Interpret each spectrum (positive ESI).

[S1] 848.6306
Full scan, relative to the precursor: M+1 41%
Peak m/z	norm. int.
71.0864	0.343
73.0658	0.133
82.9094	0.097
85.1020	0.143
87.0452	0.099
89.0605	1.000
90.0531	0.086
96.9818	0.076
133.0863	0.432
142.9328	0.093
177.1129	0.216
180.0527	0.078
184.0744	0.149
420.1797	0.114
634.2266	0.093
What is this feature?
C42H90NO15+; most likely C42H86O15 as [M+NH4]+. No structure assigned. Likely class: Organooxygen compounds. Confidence 0.90. Eluted at 2.7 min. Energy setting: 40.
Structure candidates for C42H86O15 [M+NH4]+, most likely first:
CCCCCCCCCCCCCCOCCOCCOCCOCCOCCOCCOCCOCCOCCOCCOCCOCCOCCOCCO: 0.30
not listed: 0.70
Fragment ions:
71.0864: C5H11+
73.0658: C4H9O+
85.1020: C6H13+
87.0452: C4H7O2+
89.0605: C4H9O2+
133.0863: C6H13O3+
177.1129: C8H17O4+
184.0744: C9H12O4+•

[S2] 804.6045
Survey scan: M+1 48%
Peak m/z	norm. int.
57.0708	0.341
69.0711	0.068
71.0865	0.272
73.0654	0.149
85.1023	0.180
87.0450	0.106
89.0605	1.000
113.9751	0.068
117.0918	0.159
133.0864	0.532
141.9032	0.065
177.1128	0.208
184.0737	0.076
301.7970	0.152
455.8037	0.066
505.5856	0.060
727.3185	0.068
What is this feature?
Tentatively CCCCCCCCCCCCCCOCCOCCOCCOCCOCCOCCOCCOCCOCCOCCOCCOCCOCCO or a related isomer (C40H82O14, [M+NH4]+). Confidence 0.50. Eluted at 2.7 min. Energy setting: 40.
Structure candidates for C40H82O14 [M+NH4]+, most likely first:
CCCCCCCCCCCCCCOCCOCCOCCOCCOCCOCCOCCOCCOCCOCCOCCOCCOCCO: 0.50
not listed: 0.50
Fragment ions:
57.0708: C4H9+
69.0711: C5H9+
71.0865: C5H11+
73.0654: C4H9O+
85.1023: C6H13+
87.0450: C4H7O2+
89.0605: C4H9O2+
117.0918: C6H13O2+
133.0864: C6H13O3+
177.1128: C8H17O4+

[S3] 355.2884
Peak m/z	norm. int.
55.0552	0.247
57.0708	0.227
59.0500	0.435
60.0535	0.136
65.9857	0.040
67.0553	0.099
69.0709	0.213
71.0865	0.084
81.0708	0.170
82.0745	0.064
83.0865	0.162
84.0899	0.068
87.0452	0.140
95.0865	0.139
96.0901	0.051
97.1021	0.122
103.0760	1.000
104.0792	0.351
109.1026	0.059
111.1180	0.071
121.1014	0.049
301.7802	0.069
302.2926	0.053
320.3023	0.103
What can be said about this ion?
C17H40NO6+; most likely C17H36O6 as [M+NH4]+. No structure assigned. The selected precursor is its M+1 isotope peak. Confidence 0.88. The spectrum may be mixed. Eluted at 2.7 min. Energy setting: 40.

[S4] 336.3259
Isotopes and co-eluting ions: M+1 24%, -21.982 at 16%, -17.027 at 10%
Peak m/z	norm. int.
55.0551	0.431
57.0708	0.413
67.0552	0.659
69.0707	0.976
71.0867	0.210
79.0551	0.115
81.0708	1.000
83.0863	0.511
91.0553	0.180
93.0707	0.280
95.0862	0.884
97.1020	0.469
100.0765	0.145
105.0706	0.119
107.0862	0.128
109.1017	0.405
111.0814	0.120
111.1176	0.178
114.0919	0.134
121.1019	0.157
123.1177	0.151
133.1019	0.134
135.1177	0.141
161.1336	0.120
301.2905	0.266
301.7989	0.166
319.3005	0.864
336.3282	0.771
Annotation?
Tentatively the lipid FA 22:2 amide (C22H41NO, [M+H]+). Confidence 0.91. Eluted at 2.7 min. Energy setting: 40.
Fragment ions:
55.0551: C4H7+
57.0708: C4H9+
67.0552: C5H7+
69.0707: C5H9+
71.0867: C5H11+
79.0551: C6H7+
81.0708: C6H9+
83.0863: C6H11+
91.0553: C7H7+
93.0707: C7H9+
95.0862: C7H11+
97.1020: C7H13+
100.0765: C5H10NO+
105.0706: C8H9+
107.0862: C8H11+
109.1017: C8H13+
111.0814: C7H11O+
111.1176: C8H15+
114.0919: C6H12NO+
121.1019: C9H13+
123.1177: C9H15+
133.1019: C10H13+
135.1177: C10H15+
161.1336: C12H17+
301.2905: C22H37+ (loss of H2O + NH3)
319.3005: C22H39O+ (loss of NH3)
336.3282: C22H42NO+ precursor

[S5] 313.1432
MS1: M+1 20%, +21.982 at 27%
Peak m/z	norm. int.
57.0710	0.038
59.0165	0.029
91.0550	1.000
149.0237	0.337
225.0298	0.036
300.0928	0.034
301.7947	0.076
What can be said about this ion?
Likely Benzyl butyl phthalate, CCCCOC(=O)c1ccccc1C(=O)OCc1ccccc1 or a close isomer (C19H20O4, [M+H]+). Confidence 0.80. Eluted at 2.8 min. Energy setting: 40.
Structure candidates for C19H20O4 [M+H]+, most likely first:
Benzyl butyl phthalate, CCCCOC(=O)c1ccccc1C(=O)OCc1ccccc1: 0.80
not listed: 0.20
Fragment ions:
91.0550: C7H7+
149.0237: C8H5O3+

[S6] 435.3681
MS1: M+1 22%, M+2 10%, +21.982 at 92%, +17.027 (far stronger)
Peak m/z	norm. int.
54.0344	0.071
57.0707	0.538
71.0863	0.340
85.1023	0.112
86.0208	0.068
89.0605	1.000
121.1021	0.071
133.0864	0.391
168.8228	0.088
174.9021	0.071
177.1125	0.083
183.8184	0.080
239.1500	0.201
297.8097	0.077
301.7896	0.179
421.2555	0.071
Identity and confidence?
Tentatively CCCCCCCCCCCCCCOCCOCCOCCOCCOCCO or a related isomer (C24H50O6, [M+H]+). Confidence 0.51. Eluted at 2.9 min. Energy setting: 40.
Structure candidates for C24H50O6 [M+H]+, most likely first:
CCCCCCCCCCCCCCOCCOCCOCCOCCOCCO: 0.51
not listed: 0.49
Fragment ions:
57.0707: C4H9+
71.0863: C5H11+
85.1023: C6H13+
121.1021: C9H13+
239.1500: C10H23O6+

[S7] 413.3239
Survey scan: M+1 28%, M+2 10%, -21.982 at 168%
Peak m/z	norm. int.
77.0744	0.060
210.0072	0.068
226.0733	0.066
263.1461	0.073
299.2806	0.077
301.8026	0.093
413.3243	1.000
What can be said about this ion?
Ion formula probably C22H46NaO5+. Another ion of the same compound would help confirm this. Eluted at 2.9 min. Energy setting: 40.

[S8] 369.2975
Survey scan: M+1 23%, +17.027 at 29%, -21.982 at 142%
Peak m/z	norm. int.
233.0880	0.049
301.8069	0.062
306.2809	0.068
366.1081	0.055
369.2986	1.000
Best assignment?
Ion formula probably C20H42NaO4+. Another ion of the same compound would help confirm this. Eluted at 2.9 min. Energy setting: 40.

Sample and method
Organism or sample type: Homo sapiens
Instrument: Thermo Q Exactive HF hybrid Orbitrap
Time: 4 days
Material: A549 cells
Strain: A549
Treatment: mock infection (DMEM only)
Study: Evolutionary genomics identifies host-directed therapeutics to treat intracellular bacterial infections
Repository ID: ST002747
